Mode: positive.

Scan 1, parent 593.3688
145.1005 : 12 "C11H13+" | 161.0958 : 13 "C11H13O+" | 175.1113 : 16 "C12H15O+" | 215.1431 : 19 "C15H19O+" | 227.1430 : 20 "C16H19O+" | 241.1592 : 13 | 269.1885 : 23 "C19H25O+" | 363.3049 : 16 "C27H39+" | 381.3147 : 92 "C27H41O+" | 382.3188 : 27 | 399.3261 : 100 "C27H43O2+" | 400.3280 : 32 | 417.3373 : 36 | 418.3390 : 12.
Which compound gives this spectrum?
Likely formula C33H52O9 ([M+H]+, ion C33H53O9+). Retention 6.3 min.

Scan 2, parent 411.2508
85.0264 : 6 "C2H6NaO2+" | 119.0846 : 3 "C9H11+" | 133.1029 : 3 | 159.1143 : 6 | 355.2635 : 4 | 409.1972 : 3 | 411.2512 : 100 "C24H36NaO4+ precursor".
What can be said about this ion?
Likely formula C24H36O4 ([M+Na]+, ion C24H36NaO4+). Retention 6.1 min.
Possible structures for C24H36O4 [M+Na]+ (probability): Bolandiol dipropionate, CCC(=O)OC1C=C2CCC3C(CCC4(C)C(OC(=O)CC)CCC34)C2CC1 0.46 | CCC=CCC=CCC=CCC=CCC=CCCCCOC(=O)CCC(=O)O 0.04 | C=C1CC23CC1CCC2C1(C)CCCC(C)(COC(C)=O)C1CC3OC(C)=O 0.03 | none of these 0.47

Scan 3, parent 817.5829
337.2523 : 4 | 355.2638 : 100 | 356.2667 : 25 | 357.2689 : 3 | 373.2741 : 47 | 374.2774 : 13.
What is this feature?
Ion formula C48H81O10+; adduct and structure open. Retention 5.6 min.

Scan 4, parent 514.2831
126.0214 : 39 "C2H8NO3S+" | 199.1478 : 17 "C15H19+" | 208.0632 : 24 "C7H14NO4S+" | 209.1320 : 13 "C16H17+" | 227.1421 : 31 "C16H19O+" | 235.1477 : 19 "C18H19+" | 253.1587 : 24 "C18H21O+" | 317.2268 : 32 "C24H29+" | 335.2365 : 100 "C24H31O+" | 336.2404 : 26 | 353.2477 : 22 "C24H33O2+" | 460.2513 : 37 "C26H38NO4S+ (3 H2O lost)" | 478.2616 : 33 "C26H40NO5S+ (2 H2O lost)" | 479.2635 : 13.
Best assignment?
[M+H]+ of C26H43NO7S; best candidate, uncertain: 7-oxo-taurodeoxycholate, CC(CCC(=O)NCCS(=O)(=O)O)C1CCC2C3C(=O)CC4CC(O)CCC4(C)C3CC(O)C12C. Likely class: Steroids and steroid derivatives. Retention 4.8 min.
Possible structures for C26H43NO7S [M+H]+ (probability): 7-oxo-taurodeoxycholate, CC(CCC(=O)NCCS(=O)(=O)O)C1CCC2C3C(=O)CC4CC(O)CCC4(C)C3CC(O)C12C 0.53 | none of these 0.47

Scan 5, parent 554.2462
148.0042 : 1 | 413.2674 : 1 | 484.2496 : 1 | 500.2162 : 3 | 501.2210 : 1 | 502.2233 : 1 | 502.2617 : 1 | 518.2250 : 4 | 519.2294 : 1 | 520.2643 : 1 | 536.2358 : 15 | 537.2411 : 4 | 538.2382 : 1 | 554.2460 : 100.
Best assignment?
Mass differences fit H2O to 536.2358, 2 H2O to 518.2250. Formula: undetermined. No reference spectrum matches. Retention 5.0 min.

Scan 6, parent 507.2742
85.0286 : 21 "C4H5O2+" | 119.0854 : 15 "C9H11+" | 126.0212 : 46 "C2H8NO3S+" | 137.0953 : 12 "C9H13O+" | 144.1020 : 16 "C7H14NO2+" | 175.1476 : 16 "C13H19+" | 185.1318 : 22 "C14H17+" | 203.1412 : 18 | 221.1540 : 51 "C14H21O2+" | 222.1548 : 9 | 381.2749 : 20 "C21H37N2O4+" | 382.2599 : 100 | 383.2637 : 27 | 507.2729 : 80 "C23H43N2O8S+ precursor".
Which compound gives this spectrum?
Tentative composition C23H43N2O8S+. Retention 4.4 min.

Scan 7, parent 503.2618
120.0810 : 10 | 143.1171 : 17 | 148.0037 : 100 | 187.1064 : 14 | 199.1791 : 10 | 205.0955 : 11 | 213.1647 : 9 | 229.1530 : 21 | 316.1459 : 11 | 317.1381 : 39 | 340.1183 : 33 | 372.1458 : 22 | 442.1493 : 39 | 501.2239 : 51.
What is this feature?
Ion formula C24H35N6O6+; adduct and structure open. A better scan would help confirm this. Retention 3.9 min.

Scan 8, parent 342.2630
73.0294 : 5 | 85.0286 : 100 "C4H5O2+" | 86.0322 : 7 | 129.0819 : 3 | 144.1006 : 12 | 157.0479 : 26 | 163.1464 : 6 | 181.1588 : 13 "C12H21O+" | 182.1639 : 4 | 199.1670 : 9 | 200.1722 : 3 | 283.1924 : 22 | 284.1910 : 6 | 342.2647 : 40 "C19H36NO4+ precursor".
Identity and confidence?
Ion formula C19H36NO4+; adduct and structure open. A better scan would help confirm this. Retention 5.5 min.

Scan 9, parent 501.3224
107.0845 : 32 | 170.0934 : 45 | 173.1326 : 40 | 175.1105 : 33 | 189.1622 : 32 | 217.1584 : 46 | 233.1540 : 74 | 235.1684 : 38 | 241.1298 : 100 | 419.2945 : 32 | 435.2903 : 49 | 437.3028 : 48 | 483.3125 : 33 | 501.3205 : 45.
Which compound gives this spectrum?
By mass alone: 173.1326 C13H17+. Formula: undetermined. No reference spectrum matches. Retention 6.6 min.

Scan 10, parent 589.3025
299.1387 : 14 "C17H19N2O3+" | 333.1828 : 7 | 346.1915 : 18 "C22H24N3O+" | 348.2070 : 27 "C22H26N3O+" | 392.1963 : 13 "C23H26N3O3+" | 405.2065 : 8 "C26H29O4+" | 406.2123 : 21 "C24H28N3O3+" | 421.2353 : 22 | 447.2143 : 9 | 464.2187 : 100 | 465.2243 : 80 "C26H31N3O5+•" | 466.2315 : 48 "C26H32N3O5+" | 467.2356 : 11 | 589.3024 : 23 "C33H41N4O6+ precursor".
Annotation?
Likely formula C33H40N4O6 ([M+H]+, ion C33H41N4O6+). Retention 5.0 min.
Possible structures for C33H40N4O6 [M+H]+ (probability): CC=C1C(=CC2=NC(=Cc3[nH]c(CC4NC(=O)C(CC)=C4C)c(C)c3CCC(=O)O)C(CCC(=O)O)=C2C)NC(=O)C1C (in silico) 0.13 | none of these 0.87

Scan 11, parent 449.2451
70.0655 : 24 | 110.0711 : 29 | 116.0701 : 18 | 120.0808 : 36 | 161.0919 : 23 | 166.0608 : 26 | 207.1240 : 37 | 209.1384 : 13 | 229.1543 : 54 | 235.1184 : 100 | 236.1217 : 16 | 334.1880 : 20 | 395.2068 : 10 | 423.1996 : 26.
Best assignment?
Likely magnesium adduct ion: MgC17H37N4O8+. Retention 4.0 min.

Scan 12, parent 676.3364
165.0907 : 29 "C10H13O2+" | 183.1489 : 66 | 211.1431 : 59 | 227.1406 : 27 | 298.1743 : 38 "C20H26S+•" | 335.2380 : 100 | 336.2381 : 26 "C16H34NO6+" | 353.2496 : 22 "C21H37O2S+" | 429.2691 : 91 "C19H41O10+" | 460.2516 : 72 "C22H38NO9+" | 462.2612 : 25 "C29H36NO4+" | 478.2642 : 81 "C22H40NO10+" | 479.2642 : 37 "C26H39O8+" | 552.2271 : 23.
Best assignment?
Tentative composition C32H54NO12S+. Retention 4.6 min.

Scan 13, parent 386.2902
67.0546 : 6 "C5H7+" | 81.0699 : 18 "C6H9+" | 83.0853 : 12 "C6H11+" | 85.0283 : 9 "C4H5O2+" | 95.0855 : 85 "C7H11+" | 96.0889 : 7 | 97.1009 : 11 "C7H13+" | 109.1009 : 73 "C8H13+" | 110.1044 : 6 | 123.1163 : 21 "C9H15+" | 144.1017 : 20 "C7H14NO2+" | 165.1631 : 35 "C12H21+" | 183.1741 : 36 "C12H23O+" | 386.2895 : 100 "C21H40NO5+ precursor".
What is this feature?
Likely formula C21H39NO5 ([M+H]+, ion C21H40NO5+). Retention 5.7 min.

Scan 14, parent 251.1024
88.0395 : 4 "C3H6NO2+" | 94.0643 : 7 "C6H8N+ (piece *c1ccccc1N)" | 99.0070 : 6 "C4H3O3+" | 102.0459 : 4 | 118.0646 : 13 "C8H8N+" | 120.0445 : 14 "C7H6NO+ (piece *C(=O)c1ccccc1N)" | 132.0434 : 16 "C8H6NO+" | 136.0750 : 7 "C8H10NO+ (piece *CC(=O)c1ccccc1N)" | 146.0598 : 100 "C9H8NO+" | 147.0614 : 7 | 174.0533 : 20 | 175.0555 : 5 | 192.0635 : 11 | 203.1554 : 6.
Which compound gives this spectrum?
Likely 2-acetamido-4-(2-aminophenyl)-4-oxobutanoic acid, CC(=O)NC(CC(=O)c1ccccc1N)C(=O)O (C12H14N2O4, [M+H]+). Retention 3.6 min.
Possible structures for C12H14N2O4 [M+H]+ (probability): 2-acetamido-4-(2-aminophenyl)-4-oxobutanoic acid, CC(=O)NC(CC(=O)c1ccccc1N)C(=O)O 0.84 | none of these 0.16

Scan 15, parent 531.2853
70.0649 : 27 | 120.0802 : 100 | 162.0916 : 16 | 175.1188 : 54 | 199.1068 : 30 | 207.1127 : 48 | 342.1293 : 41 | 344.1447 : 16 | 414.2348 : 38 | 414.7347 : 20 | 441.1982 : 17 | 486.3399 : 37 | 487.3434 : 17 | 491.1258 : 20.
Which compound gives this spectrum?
By mass alone: 120.0802 C8H10N+, 70.0649 C4H8N+. Possible markers: 120.0802 (phenylalanine immonium), 70.0649 (proline immonium). Formula: undetermined. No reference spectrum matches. Retention 4.0 min.

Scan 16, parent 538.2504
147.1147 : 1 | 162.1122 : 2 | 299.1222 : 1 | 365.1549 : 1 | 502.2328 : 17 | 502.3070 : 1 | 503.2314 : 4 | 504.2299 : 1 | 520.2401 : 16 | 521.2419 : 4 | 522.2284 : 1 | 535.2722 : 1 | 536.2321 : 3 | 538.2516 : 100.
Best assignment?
Tentative composition C30H34F2N3O4+. A better scan would help confirm this. Retention 5.5 min.

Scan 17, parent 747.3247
241.1331 : 9 "C15H17N2O+" | 283.1431 : 3 | 299.1388 : 100 "C17H19N2O3+" | 300.1420 : 22 | 301.1483 : 4 | 443.1839 : 14 "C28H27O5+" | 444.1833 : 5 | 461.1923 : 88 "C23H29N2O8+" | 462.1960 : 21 | 463.1999 : 6.
Identity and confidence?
Tentatively C=CC1=C(C)C(=Cc2[nH]c(Cc3[nH]c(C=C4NC(=O)C(C)=C4C=C)c(C)c3CCC(=O)OCC3OC(O)C(O)C(O)C3O)c(CCC(=O)O)c2C)NC1=O or a related isomer (C39H46N4O11, [M+H]+). Retention 5.9 min.
Possible structures for C39H46N4O11 [M+H]+ (probability): C=CC1=C(C)C(=Cc2[nH]c(Cc3[nH]c(C=C4NC(=O)C(C)=C4C=C)c(C)c3CCC(=O)OCC3OC(O)C(O)C(O)C3O)c(CCC(=O)O)c2C)NC1=O 0.08 | C=CC1=C(C)C(=Cc2[nH]c(Cc3[nH]c(C=C4NC(=O)C(C)=C4C=C)c(C)c3CCC(=O)O)c(CCC(=O)OC3OC(CO)C(O)C(O)C3O)c2C)NC1=O 0.08 | C=CC1=C(C)C(=Cc2[nH]c(Cc3[nH]c(C=C4NC(=O)C(C)=C4C=C)c(C)c3CCC(=O)O)c(CCC(=O)OC3C(O)OC(CO)C(O)C3O)c2C)NC1=O (in silico) 0.03 | none of these 0.81

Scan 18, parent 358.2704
85.0274 : 6 "C4H5O2+" | 86.0968 : 100 "C5H12N+" | 87.1003 : 5 | 119.0856 : 5 "C9H11+" | 120.0779 : 7 | 130.0674 : 4 | 133.1017 : 4 "C10H13+" | 139.1218 : 5 "C8H15N2+" | 151.1103 : 5 | 199.1796 : 55 "C11H23N2O+" | 245.1859 : 11 "C12H25N2O3+".
Best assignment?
Likely formula C18H35N3O4 ([M+H]+, ion C18H36N3O4+). Retention 4.0 min.
Possible structures for C18H35N3O4 [M+H]+ (probability): Leu-leu-leu, CC(C)CC(N)C(=O)NC(CC(C)C)C(=O)NC(CC(C)C)C(=O)O 0.15 | Ile-Ile-Ile, CCC(C)C(N)C(=O)NC(C(=O)NC(C(=O)O)C(C)CC)C(C)CC 0.04 | none of these 0.81

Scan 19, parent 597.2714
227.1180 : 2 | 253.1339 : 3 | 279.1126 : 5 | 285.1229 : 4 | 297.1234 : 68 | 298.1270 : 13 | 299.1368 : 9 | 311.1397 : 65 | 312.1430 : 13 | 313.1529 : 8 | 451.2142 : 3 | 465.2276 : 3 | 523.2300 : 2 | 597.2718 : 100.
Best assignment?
Likely formula C34H36N4O6 ([M+H]+, ion C34H37N4O6+). Retention 6.2 min.

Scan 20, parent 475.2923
70.0648 : 23 "C4H8N+" | 72.0801 : 6 "C4H10N+" | 120.0804 : 35 "C8H10N+" | 136.0765 : 12 | 169.1331 : 9 "C9H17N2O+" | 201.1254 : 5 | 215.1379 : 13 "C10H19N2O3+" | 217.0845 : 6 | 217.1370 : 8 | 219.1463 : 9 | 229.1544 : 100 "C11H21N2O3+" | 230.1556 : 17 | 283.1425 : 6 "C17H19N2O2+" | 463.1812 : 5.
Identity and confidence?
Likely formula C25H38N4O5 ([M+H]+, ion C25H39N4O5+). Retention 4.2 min.
Possible structures for C25H38N4O5 [M+H]+ (probability): CCC(C)C(NC(=O)C1CCCN1C(=O)C(Cc1ccccc1)NC(=O)C(N)C(C)C)C(=O)O (in silico) 0.07 | CCC(C)C(NC(=O)C1CCCN1C(=O)C(NC(=O)C(N)Cc1ccccc1)C(C)C)C(=O)O (in silico) 0.07 | none of these 0.86

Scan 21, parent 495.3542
126.0214 : 30 | 126.1027 : 13 "C6H12N3+" | 153.0654 : 8 "C7H9N2O2+" | 170.0910 : 51 | 197.1403 : 17 | 224.1024 : 21 "C10H14N3O3+" | 241.1285 : 100 "C10H17N4O3+" | 242.1307 : 14 | 337.2525 : 15 "C24H33O+" | 355.2635 : 16 "C24H35O2+" | 433.3546 : 9 | 477.3448 : 84 | 478.3504 : 29 | 495.3540 : 92 "C26H47N4O5+ precursor".
Best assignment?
Likely formula C26H46N4O5 ([M+H]+, ion C26H47N4O5+). Retention 5.2 min.
Possible structures for C26H46N4O5 [M+H]+ (probability): Cn1cncc1CC(NC(=O)CCNC(=O)CCCCCCCCCCCCCCCO)C(=O)O (in silico) 0.10 | CCCCCCCCCCCCCC(O)CC(=O)NCCC(=O)NC(Cc1cncn1C)C(=O)O (in silico) 0.08 | none of these 0.82

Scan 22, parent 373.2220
107.0855 : 20 "C8H11+" | 109.1008 : 90 "C8H13+" | 119.0860 : 24 "C9H11+" | 121.1003 : 20 "C9H13+" | 123.0787 : 18 | 123.1161 : 18 "C9H15+" | 133.1006 : 20 "C10H13+" | 135.1162 : 100 "C10H15+" | 137.0958 : 41 "C9H13O+" | 151.1122 : 29 "C10H15O+" | 151.1477 : 44 "C11H19+" | 175.1467 : 48 | 193.1577 : 86 "C13H21O+" | 211.1699 : 70.
Best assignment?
Likely formula C19H32O7 ([M+H]+, ion C19H33O7+). Retention 4.1 min.
Possible structures for C19H32O7 [M+H]+ (probability): CC1=CC(=O)CC(C)(C)C1CCC(C)OC1OC(CO)C(O)C(O)C1O 0.12 | none of these 0.88

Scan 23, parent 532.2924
126.0216 : 71 "C2H8NO3S+" | 148.0032 : 87 | 208.0640 : 49 "C7H14NO4S+" | 209.1315 : 27 "C16H17+" | 227.1428 : 36 "C16H19O+" | 317.2264 : 28 "C24H29+" | 333.2224 : 38 | 335.2384 : 93 "C21H35OS+" | 351.2317 : 27 "C24H31O2+" | 353.2493 : 47 "C21H37O2S+" | 409.2354 : 100 | 460.2509 : 92 "C26H38NO4S+ (H8O4 lost)" | 476.2440 : 29 | 478.2600 : 55 "C26H40NO5S+ (3 H2O lost)".
Which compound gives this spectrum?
Likely formula C26H45NO8S ([M+H]+, ion C26H46NO8S+). Retention 4.5 min.
Possible structures for C26H45NO8S [M+H]+ (probability): CC(CCC(=O)NCCS(=O)(=O)O)C1CCC2C3C(O)CC4C(O)C(O)CCC4(C)C3CC(O)C12C 0.09 | CC(CCC(=O)NCCS(=O)(=O)O)C1CCC2(O)C3C(O)CC4CC(O)CC(O)C4(C)C3CCC12C 0.06 | CC(CCC(=O)NCCS(=O)(=O)O)C1CCC2C3C(O)C(O)C4CC(O)CCC4(C)C3CC(O)C12C (in silico) 0.04 | none of these 0.81

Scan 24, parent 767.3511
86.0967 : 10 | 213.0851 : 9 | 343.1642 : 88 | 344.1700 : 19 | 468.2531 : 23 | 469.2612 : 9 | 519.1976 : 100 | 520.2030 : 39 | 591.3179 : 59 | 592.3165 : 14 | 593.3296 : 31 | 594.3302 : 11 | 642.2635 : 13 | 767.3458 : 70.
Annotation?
Mass differences fit C6H8O6 to 591.3179. By mass alone: 86.0967 C5H12N+. Formula: undetermined. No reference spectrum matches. Retention 4.4 min.

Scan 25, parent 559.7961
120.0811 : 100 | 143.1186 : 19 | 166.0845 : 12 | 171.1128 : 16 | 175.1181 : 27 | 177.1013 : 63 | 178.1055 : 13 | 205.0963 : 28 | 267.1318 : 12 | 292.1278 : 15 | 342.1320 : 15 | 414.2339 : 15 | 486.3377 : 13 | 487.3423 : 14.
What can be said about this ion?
By mass alone: 171.1128 C8H15N2O2+, 120.0811 C8H10N+. Possible markers: 120.0811 (phenylalanine immonium). Formula: undetermined. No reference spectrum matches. Retention 4.0 min.

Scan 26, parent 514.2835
126.0216 : 25 "C2H8NO3S+" | 199.1478 : 12 "C15H19+" | 208.0632 : 11 "C7H14NO4S+ (piece *C(C)CCC(=O)NCCS(=O)(=O)O)" | 209.1311 : 15 "C16H17+" | 227.1429 : 28 "C16H19O+" | 235.1474 : 13 "C18H19+" | 253.1589 : 18 "C18H21O+" | 317.2256 : 29 "C24H29+" | 318.2291 : 10 | 335.2370 : 100 "C24H31O+" | 336.2396 : 25 | 353.2470 : 38 "C24H33O2+" | 460.2515 : 31 "C26H38NO4S+ (3 H2O lost)" | 478.2617 : 27 "C26H40NO5S+ (2 H2O lost)".
What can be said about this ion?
Likely 7-oxo-taurodeoxycholate, CC(CCC(=O)NCCS(=O)(=O)O)C1CCC2C3C(=O)CC4CC(O)CCC4(C)C3CC(O)C12C (C26H43NO7S, [M+H]+). Retention 4.6 min.
Possible structures for C26H43NO7S [M+H]+ (probability): 7-oxo-taurodeoxycholate, CC(CCC(=O)NCCS(=O)(=O)O)C1CCC2C3C(=O)CC4CC(O)CCC4(C)C3CC(O)C12C 0.70 | none of these 0.30

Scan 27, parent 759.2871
297.1235 : 38 "C17H17N2O3+" | 298.1269 : 8 | 299.1402 : 5 | 473.1565 : 7 | 523.2352 : 4 "C36H31N2O2+" | 583.2557 : 100 | 584.2593 : 35 | 585.2604 : 8 | 625.2664 : 3 | 741.2783 : 10 | 742.2794 : 4 | 759.2865 : 43 "C39H43N4O12+ precursor".
Best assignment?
Likely formula C39H42N4O12 ([M+H]+, ion C39H43N4O12+). Retention 5.2 min.

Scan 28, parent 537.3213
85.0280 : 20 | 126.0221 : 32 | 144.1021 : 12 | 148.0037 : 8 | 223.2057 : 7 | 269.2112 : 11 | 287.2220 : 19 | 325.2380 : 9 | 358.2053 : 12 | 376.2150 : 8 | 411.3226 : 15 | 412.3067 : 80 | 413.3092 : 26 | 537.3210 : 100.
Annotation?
Likely formula C25H48N2O8S ([M+H]+, ion C25H49N2O8S+). Retention 5.0 min.

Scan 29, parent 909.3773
299.1392 : 15 "C17H19N2O3+" | 300.1418 : 4 | 443.1808 : 34 "C23H27N2O7+" | 444.1835 : 6 | 461.1927 : 100 "C26H27N3O5+•" | 462.1969 : 26 | 463.1978 : 6 | 747.3213 : 4 | 873.3554 : 4.
Annotation?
Tentative composition C45H57N4O16+. Retention 5.1 min.

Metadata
Source: Acinonyx jubatus
Acquired on: maXis
Study design: Fecal metabolomics of captive cheetahs during a diet change between meat diets, studied in relation to liver disease (necrosis). Feed, water and blank samples are included as controls. Samples were collected before, during and after the diet transition.
Preparation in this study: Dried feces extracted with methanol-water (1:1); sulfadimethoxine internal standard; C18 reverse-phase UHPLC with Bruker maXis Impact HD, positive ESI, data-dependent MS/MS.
Sample: time: Day 7; material: feces; health: healthy; method: C18 positive ESI maXis; treatment: diet change to new meat diet
Data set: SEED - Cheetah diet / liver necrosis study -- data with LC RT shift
Tags: cheetah, liver, diet, food, fecal, retention time shift
